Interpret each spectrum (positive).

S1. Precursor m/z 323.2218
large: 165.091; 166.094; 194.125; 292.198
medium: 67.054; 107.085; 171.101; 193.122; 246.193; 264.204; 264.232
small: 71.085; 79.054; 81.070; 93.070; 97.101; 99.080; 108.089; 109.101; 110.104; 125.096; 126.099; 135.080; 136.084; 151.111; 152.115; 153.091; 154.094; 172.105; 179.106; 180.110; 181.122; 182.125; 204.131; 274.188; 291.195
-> The ion is C19H31O4+. A better scan would help confirm this. Some main peaks are unassigned, so the spectrum may be mixed. Retention time: 10.7 min.

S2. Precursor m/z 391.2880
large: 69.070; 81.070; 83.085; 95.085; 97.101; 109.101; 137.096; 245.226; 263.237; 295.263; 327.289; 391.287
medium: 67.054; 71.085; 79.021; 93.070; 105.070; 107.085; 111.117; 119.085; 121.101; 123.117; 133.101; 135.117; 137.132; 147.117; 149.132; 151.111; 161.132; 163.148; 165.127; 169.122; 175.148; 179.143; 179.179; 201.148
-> Ion formula probably C20H40NO6+. What was isolated is the M+1 isotope of that ion. Retention time: 10.7 min.

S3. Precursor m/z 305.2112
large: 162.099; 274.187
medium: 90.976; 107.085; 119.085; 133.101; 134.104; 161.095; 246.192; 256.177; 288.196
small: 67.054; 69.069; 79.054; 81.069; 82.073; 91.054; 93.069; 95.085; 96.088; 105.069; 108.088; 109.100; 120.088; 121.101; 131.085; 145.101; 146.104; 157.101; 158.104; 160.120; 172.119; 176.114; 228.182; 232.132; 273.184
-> The ion is C19H29O3+. A better scan would help confirm this. Some main peaks are unassigned, so the spectrum may be mixed. Retention time: 10.3 min.

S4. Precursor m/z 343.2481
large: 69.070 [C5H9+]; 81.070 [C6H9+]; 93.070 [C7H9+]; 95.085 [C7H11+]; 97.064 [C6H9O+]; 107.085 [C8H11+]; 109.101 [C8H13+]; 119.085 [C9H11+]; 121.101 [C9H13+]; 133.101 [C10H13+]; 145.101 [C11H13+ (loss of C8H22O5)]; 243.174 [C17H23O+ (loss of C2H12O4)]; 251.200 [C16H27O2+ (loss of C3H8O3)]; 261.185 [C17H25O2+ (loss of C2H10O3)]; 269.153; 279.195 [C17H27O3+ (loss of C2H8O2)]; 283.169; 297.206 [C17H29O4+ (loss of C2H6O)]; 311.164
medium: 83.085 [C6H11+]; 105.070 [C8H9+]; 113.059 [C6H9O2+]; 131.085 [C10H11+]; 135.080 [C9H11O+]; 135.117 [C10H15+]; 147.117 [C11H15+ (loss of C8H20O5)]; 151.111 [C10H15O+ (loss of C9H20O4)]; 159.116 [C12H15+ (loss of C7H20O5)]; 163.112 [C11H15O+ (loss of C8H20O4)]; 173.132 [C13H17+ (loss of C6H18O5)]; 187.111 [C13H15O+ (loss of C6H20O4)]; 201.164; 209.190 [C14H25O+ (loss of C5H10O4)]; 215.179 [C16H23+ (loss of C3H12O5)]; 275.201 [C18H27O2+ (loss of CH8O3)]; 311.200
-> Likely formula C19H34O5 ([M+H]+, ion C19H35O5+). Retention time: 10.5 min.

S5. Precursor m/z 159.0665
large: 66.034 [C4H4N+ (loss of C4H3N3)]; 159.066 [precursor]
medium: 56.049; 67.029 [C3H3N2+ (loss of C5H4N2)]; 77.013 [C4HN2+ (loss of C4H6N2)]; 118.040 [C6H4N3+ (loss of C2H3N)]; 131.085; 136.050
small: 81.044; 84.044; 91.029 [C5H3N2+ (loss of C3H4N2)]; 91.054; 105.044; 105.070; 107.060; 109.039; 115.054; 117.070; 119.085; 129.070; 130.078; 132.055 [C7H6N3+ (loss of HCN)]; 141.069; 144.056; 144.093
-> Likely formula C8H6N4 ([M+H]+, ion C8H7N4+). Retention time: 11.1 min.

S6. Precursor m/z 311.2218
large: 241.122
medium: 67.054 [C5H7+]; 69.070 [C5H9+]; 81.070 [C6H9+]; 95.085 [C7H11+]; 109.101 [C8H13+]; 121.101 [C9H13+ (loss of C9H18O4)]; 135.117 [C10H15+ (loss of C8H16O4)]; 279.195 [C17H27O3+ (loss of CH4O)]
small: 79.054 [C6H7+]; 83.085 [C6H11+]; 85.065; 93.070 [C7H9+]; 97.065 [C6H9O+]; 97.101 [C7H13+]; 105.070; 107.085 [C8H11+]; 119.085 [C9H11+ (loss of C9H20O4)]; 123.080 [C8H11O+ (loss of C10H20O3)]; 123.117 [C9H15+ (loss of C9H16O4)]; 125.059 [C7H9O2+ (loss of C11H22O2)]; 131.085 [C10H11+ (loss of C8H20O4)]; 133.101 [C10H13+ (loss of C8H18O4)]; 135.080; 137.096 [C9H13O+ (loss of C9H18O3)]; 145.101 [C11H13+ (loss of C7H18O4)]; 147.117 [C11H15+ (loss of C7H16O4)]; 149.132 [C11H17+ (loss of C7H14O4)]; 157.101; 159.117 [C12H15+ (loss of C6H16O4)]; 215.179 [C16H23+ (loss of C2H8O4)]; 233.190 [C16H25O+ (loss of C2H6O3)]; 237.127; 237.163; 251.143; 261.185 [C17H25O2+ (loss of CH6O2)]
-> The ion is C18H31O4+. Retention time: 10.3 min.

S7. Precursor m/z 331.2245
large: 331.225 [precursor]
medium: 67.054 [C5H7+]; 69.070 [C5H9+]; 81.070 [C6H9+]; 93.070 [C7H9+]; 95.085 [C7H11+]; 107.085 [C8H11+]; 109.101 [C8H13+]; 119.085 [C9H11+]; 121.101 [C9H13+]; 123.080 [C8H11O+]; 135.117 [C10H15+ (loss of C9H17NaO3)]; 137.096 [C9H13O+ (loss of C10H19NaO2)]; 145.101 [C11H13+ (loss of C8H19NaO3)]; 147.117 [C11H15+ (loss of C8H17NaO3)]; 171.116 [C13H15+ (loss of C6H17NaO3)]; 225.127; 271.133; 299.200
small: 105.070 [C8H9+]; 123.117 [C9H15+]; 125.096 [C8H13O+]; 133.065 [C9H9O+ (loss of C10H23NaO2)]; 133.101 [C10H13+ (loss of C9H19NaO3)]; 147.079 [C10H11O+ (loss of C9H21NaO2)]; 149.096 [C10H13O+ (loss of C9H19NaO2)]; 157.101 [C12H13+ (loss of C7H19NaO3)]; 159.117 [C12H15+ (loss of C7H17NaO3)]; 161.132 [C12H17+ (loss of C7H15NaO3)]; 173.096 [C12H13O+ (loss of C7H19NaO2)]; 173.132 [C13H17+ (loss of C6H15NaO3)]; 175.111 [C12H15O+ (loss of C7H17NaO2)]; 183.117; 211.147 [C16H19+ (loss of C3H13NaO3)]; 215.142; 271.206 [C19H27O+ (loss of H5NaO2)]
-> A weak lead: FA 18:3;O methyl ester, C19H32O3, [M+Na]+. This ion alone may not settle the call. Retention time: 11.0 min.

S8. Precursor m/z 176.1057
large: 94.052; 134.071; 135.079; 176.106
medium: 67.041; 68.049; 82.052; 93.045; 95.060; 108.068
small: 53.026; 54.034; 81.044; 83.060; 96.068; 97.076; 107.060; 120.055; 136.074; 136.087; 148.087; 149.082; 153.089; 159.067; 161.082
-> By mass alone: 161.082 C8H9N4+, 134.071 C7H8N3+, 120.055 C6H6N3+, 68.049 C4H6N+. No formula scored well. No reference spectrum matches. Retention time: 11.1 min.

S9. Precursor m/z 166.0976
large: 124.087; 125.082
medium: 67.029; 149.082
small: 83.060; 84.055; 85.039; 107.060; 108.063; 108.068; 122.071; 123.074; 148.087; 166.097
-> Ion formula probably C8H12N3O+. A better scan would help confirm this. Some main peaks are unassigned, so the spectrum may be mixed. Retention time: 11.0 min.

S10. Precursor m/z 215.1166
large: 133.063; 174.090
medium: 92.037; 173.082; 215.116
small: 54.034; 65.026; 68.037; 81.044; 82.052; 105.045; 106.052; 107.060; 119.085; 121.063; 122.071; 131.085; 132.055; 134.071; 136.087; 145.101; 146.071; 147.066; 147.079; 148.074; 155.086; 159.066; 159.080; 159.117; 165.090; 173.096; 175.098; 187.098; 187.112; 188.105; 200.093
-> By mass alone: 173.082 C9H9N4+, 159.066 C8H7N4+. No formula scored well. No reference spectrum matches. Retention time: 11.2 min.

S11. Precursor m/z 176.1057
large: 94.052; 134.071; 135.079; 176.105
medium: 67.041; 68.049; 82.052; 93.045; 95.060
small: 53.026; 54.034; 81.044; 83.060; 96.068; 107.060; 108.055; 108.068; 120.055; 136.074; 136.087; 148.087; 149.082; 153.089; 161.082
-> By mass alone: 161.082 C8H9N4+, 134.071 C7H8N3+, 120.055 C6H6N3+, 68.049 C4H6N+. No formula scored well. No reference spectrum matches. Retention time: 10.9 min.

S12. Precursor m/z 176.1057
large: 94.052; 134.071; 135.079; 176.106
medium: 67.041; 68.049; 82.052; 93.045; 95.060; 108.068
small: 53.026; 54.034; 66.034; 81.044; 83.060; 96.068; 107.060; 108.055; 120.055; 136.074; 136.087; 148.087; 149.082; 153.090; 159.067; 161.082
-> By mass alone: 161.082 C8H9N4+, 134.071 C7H8N3+, 120.055 C6H6N3+, 68.049 C4H6N+. No formula scored well. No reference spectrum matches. Retention time: 10.7 min.

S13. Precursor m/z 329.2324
large: 111.044 [C6H7O2+]; 209.190 [C14H25O+ (loss of C4H8O4)]; 265.179 [C16H25O3+ (loss of C2H8O2)]; 283.190 [C16H27O4+ (loss of C2H6O)]
medium: 67.054 [C5H7+]; 81.070 [C6H9+]; 93.070 [C7H9+]; 95.085 [C7H11+]; 107.085 [C8H11+]; 109.101 [C8H13+]; 119.085 [C9H11+]; 121.101 [C9H13+]; 133.101 [C10H13+ (loss of C8H20O5)]; 135.117 [C10H15+ (loss of C8H18O5)]; 237.184 [C15H25O2+ (loss of C3H8O3)]; 297.184
small: 69.070 [C5H9+]; 79.054 [C6H7+]; 83.049 [C5H7O+]; 83.085 [C6H11+]; 85.065 [C5H9O+]; 105.070 [C8H9+]; 123.117 [C9H15+]; 131.085 [C10H11+ (loss of C8H22O5)]; 135.080 [C9H11O+ (loss of C9H22O4)]; 145.101 [C11H13+ (loss of C7H20O5)]; 149.096 [C10H13O+ (loss of C8H20O4)]; 153.091 [C9H13O2+ (loss of C9H20O3)]; 161.096 [C11H13O+ (loss of C7H20O4)]; 187.148; 191.179 [C14H23+ (loss of C4H10O5)]; 201.163 [C15H21+ (loss of C3H12O5)]; 211.148 [C16H19+ (loss of C2H14O5)]; 219.174 [C15H23O+ (loss of C3H10O4)]; 247.169 [C16H23O2+ (loss of C2H10O3)]; 269.153
-> Likely formula C18H32O5 ([M+H]+, ion C18H33O5+). Retention time: 10.3 min.

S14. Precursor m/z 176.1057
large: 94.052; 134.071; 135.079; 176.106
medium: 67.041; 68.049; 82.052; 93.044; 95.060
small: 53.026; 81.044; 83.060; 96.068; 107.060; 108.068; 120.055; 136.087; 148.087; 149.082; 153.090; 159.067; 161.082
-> By mass alone: 161.082 C8H9N4+, 134.071 C7H8N3+, 120.055 C6H6N3+, 68.049 C4H6N+. No formula scored well. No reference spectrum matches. Retention time: 10.8 min.

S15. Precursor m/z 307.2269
large: 276.204
medium: 67.054 [C5H7+]; 69.070 [C5H9+]; 79.054 [C6H7+]; 81.070 [C6H9+]; 82.073; 83.085 [C6H11+]; 93.070 [C7H9+]; 95.085 [C7H11+]; 97.101 [C7H13+]; 107.049 [C7H7O+]; 107.085 [C8H11+]; 108.089; 109.101 [C8H13+ (loss of C11H18O3)]; 121.101 [C9H13+ (loss of C10H18O3)]; 122.104; 123.116 [C9H15+ (loss of C10H16O3)]; 125.096 [C8H13O+ (loss of C11H18O2)]; 148.120; 149.096 [C10H13O+ (loss of C9H18O2)]; 150.099; 248.209; 290.219
small: 68.057; 80.057; 94.073; 96.089; 105.070 [C8H9+]; 110.104; 119.085 [C9H11+ (loss of C10H20O3)]; 124.120; 126.099; 133.101 [C10H13+ (loss of C9H18O3)]; 135.117 [C10H15+ (loss of C9H16O3)]; 173.081; 203.128
-> The ion is C19H31O3+. Retention time: 10.8 min.

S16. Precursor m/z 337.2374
large: 95.085 [C7H11+]; 121.101 [C9H13+]; 221.153 [C14H21O2+ (loss of C6H12O2)]; 305.211 [C19H29O3+ (loss of CH4O)]; 305.247
medium: 67.054 [C5H7+]; 69.070 [C5H9+]; 81.070 [C6H9+]; 83.085 [C6H11+]; 93.069 [C7H9+]; 97.101 [C7H13+]; 107.085 [C8H11+]; 109.101 [C8H13+]; 119.085 [C9H11+]; 123.116 [C9H15+]; 133.101 [C10H13+]; 135.116 [C10H15+]; 147.116 [C11H15+ (loss of C9H18O4)]; 149.132 [C11H17+ (loss of C9H16O4)]; 277.216 [C18H29O2+ (loss of C2H4O2)]; 287.237; 319.262; 337.237 [precursor]
small: 79.054 [C6H7+]; 85.064 [C5H9O+]; 105.070 [C8H9+]; 125.096 [C8H13O+]; 137.059 [C8H9O2+]; 137.095 [C9H13O+]; 151.111 [C10H15O+ (loss of C10H18O3)]; 161.132 [C12H17+ (loss of C8H16O4)]; 163.148 [C12H19+ (loss of C8H14O4)]; 173.132 [C13H17+ (loss of C7H16O4)]; 193.122 [C12H17O2+ (loss of C8H16O2)]; 209.153 [C13H21O2+ (loss of C7H12O2)]; 277.252
-> Likely formula C20H32O4 ([M+H]+, ion C20H33O4+). Retention time: 10.9 min.

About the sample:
MS platform: Orbitrap Fusion Lumos
Study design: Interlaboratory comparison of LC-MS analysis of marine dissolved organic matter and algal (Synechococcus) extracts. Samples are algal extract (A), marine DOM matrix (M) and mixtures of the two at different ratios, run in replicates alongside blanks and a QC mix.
Run details: method: positive mode, MS2, Orbitrap Fusion Lumos; material: algal extract mixed with marine dissolved organic matter
Project: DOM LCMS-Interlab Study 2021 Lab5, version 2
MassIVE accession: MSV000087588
